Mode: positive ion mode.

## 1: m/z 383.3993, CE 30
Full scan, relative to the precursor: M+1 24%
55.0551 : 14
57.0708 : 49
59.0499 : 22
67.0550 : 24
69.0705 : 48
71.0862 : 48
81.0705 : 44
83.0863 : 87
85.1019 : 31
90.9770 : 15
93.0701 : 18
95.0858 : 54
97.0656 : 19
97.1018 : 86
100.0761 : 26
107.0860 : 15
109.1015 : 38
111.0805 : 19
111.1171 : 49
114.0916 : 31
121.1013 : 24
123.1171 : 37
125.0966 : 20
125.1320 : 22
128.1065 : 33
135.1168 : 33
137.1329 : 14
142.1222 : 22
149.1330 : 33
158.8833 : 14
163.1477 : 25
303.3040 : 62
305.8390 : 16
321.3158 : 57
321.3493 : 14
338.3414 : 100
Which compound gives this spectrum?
Neutral losses: C2H7N to 338.3414. Low-mass fragments fit 163.1477 C12H19+, 149.1330 C11H17+, 142.1222 C8H16NO+, 137.1329 C10H17+, 135.1168 C10H15+, 125.1320 C9H17+, 125.0966 C8H13O+, 123.1171 C9H15+, 121.1013 C9H13+, 114.0916 C6H12NO+, 111.1171 C8H15+, 111.0805 C7H11O+, 109.1015 C8H13+, 107.0860 C8H11+, 100.0761 C5H10NO+, 95.0858 C7H11+, 93.0701 C7H9+. Formula: undetermined. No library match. RT = 227 s

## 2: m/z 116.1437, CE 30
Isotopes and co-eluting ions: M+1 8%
57.0708 : 2
60.0817 : 2 <C3H10N+ loss of C4H8>
70.0660 : 2
72.0815 : 2
74.0971 : 53 <C4H12N+ loss of C3H6>
75.1004 : 1
116.1436 : 100 <C7H18N+ precursor>
What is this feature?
Tentative composition C7H18N+. This spectrum alone may not be enough to confirm it. Confidence 0.77. RT = 233 s.
Chance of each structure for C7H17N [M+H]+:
- Butylisopropylamine, CCCCNC(C)C (12%)
- none of these (88%)

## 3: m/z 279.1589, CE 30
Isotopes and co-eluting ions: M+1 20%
57.0708 : 10 <C4H9+>
149.0233 : 100 <C8H5O3+>
150.0266 : 4
Which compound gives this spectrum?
Likely formula C16H22O4 ([M+H]+, ion C16H23O4+). Confidence 1.00. RT = 225 s.
Chance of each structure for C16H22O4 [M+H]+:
- Dibutyl phthalate, CCCCOC(=O)c1ccccc1C(=O)OCCCC (30%)
- Diisobutyl phthalate, CC(C)COC(=O)c1ccccc1C(=O)OCC(C)C (11%)
- none of these (59%)

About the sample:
Source: Homo sapiens
Instrument: Thermo LTQ XL
Material: lung tissue
Method: reversed phase C18 UPLC, LTQ XL
Sample: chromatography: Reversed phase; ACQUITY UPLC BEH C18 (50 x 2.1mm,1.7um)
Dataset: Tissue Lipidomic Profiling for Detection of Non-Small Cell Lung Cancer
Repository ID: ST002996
